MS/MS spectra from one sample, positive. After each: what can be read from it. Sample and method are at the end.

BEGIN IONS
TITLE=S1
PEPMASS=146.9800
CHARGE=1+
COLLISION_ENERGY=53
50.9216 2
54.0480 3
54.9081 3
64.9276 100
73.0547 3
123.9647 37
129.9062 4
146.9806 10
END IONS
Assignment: Reads as inorganic or metal-containing ion. RT 1659 s.

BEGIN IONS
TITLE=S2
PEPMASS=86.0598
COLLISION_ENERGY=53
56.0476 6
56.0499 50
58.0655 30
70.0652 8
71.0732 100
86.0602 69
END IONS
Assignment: Tentative composition C4H8NO+. The spectrum may be mixed. RT 1660 s.

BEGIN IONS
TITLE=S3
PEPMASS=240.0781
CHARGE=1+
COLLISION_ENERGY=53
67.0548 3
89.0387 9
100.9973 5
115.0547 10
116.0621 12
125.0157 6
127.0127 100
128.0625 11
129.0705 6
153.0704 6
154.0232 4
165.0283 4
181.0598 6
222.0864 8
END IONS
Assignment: Tentative composition C12H15ClNO2+. This spectrum alone may not be enough to confirm it. Some main peaks are unassigned, so the spectrum may be mixed. The spectrum may be mixed. RT 1660 s.

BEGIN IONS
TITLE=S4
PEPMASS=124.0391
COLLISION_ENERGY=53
80.0498 42 C5H6N+
91.9539 29
96.0448 44 C5H6NO+
97.0792 31
124.0397 100 C6H6NO2+ precursor
END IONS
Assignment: [M+H]+ of C6H5NO2; a weak lead is nicotinic acid, O=C(O)c1cccnc1 or something close to it. Class: Pyridines and derivatives. The spectrum may be mixed. RT 1660 s.
Chance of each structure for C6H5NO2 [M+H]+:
nicotinic acid, O=C(O)c1cccnc1: 0.48
Isonicotinic acid, O=C(O)c1ccncc1: 0.21
not listed: 0.31

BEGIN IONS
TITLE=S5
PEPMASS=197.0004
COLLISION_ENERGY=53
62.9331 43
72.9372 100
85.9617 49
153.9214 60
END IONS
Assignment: Reads as inorganic or metal-containing ion. RT 1660 s.

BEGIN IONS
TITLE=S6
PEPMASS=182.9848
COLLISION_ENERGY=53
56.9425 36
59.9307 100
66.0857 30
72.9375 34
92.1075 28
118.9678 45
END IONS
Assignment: Reads as inorganic or metal-containing ion. RT 1663 s.

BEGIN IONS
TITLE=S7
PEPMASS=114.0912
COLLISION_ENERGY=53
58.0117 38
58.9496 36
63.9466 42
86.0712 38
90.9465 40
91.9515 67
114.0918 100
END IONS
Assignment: Tentative composition C6H12NO+. The spectrum may be mixed. RT 1663 s.

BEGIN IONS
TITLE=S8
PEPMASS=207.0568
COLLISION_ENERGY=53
116.0618 15 C9H8+•
125.0156 100 C7H6Cl+
128.0625 13 C10H8+•
141.0107 19 C7H6ClO+
207.0580 16 C12H12ClO+ precursor
END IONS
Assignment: The ion is C12H12ClO+. A better scan would help confirm this. RT 1663 s.

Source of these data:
Species: Rattus norvegicus
Acquired on: Thermo Q Exactive Orbitrap
Material: serum
Treatment: vehicle (saline)
Health: control (group housed)
Time: 3 weeks treatment
This injection: chromatography: HILIC; SeQuant ZIC-HILIC (150 x 2.1mm,5um); group: Control
Title: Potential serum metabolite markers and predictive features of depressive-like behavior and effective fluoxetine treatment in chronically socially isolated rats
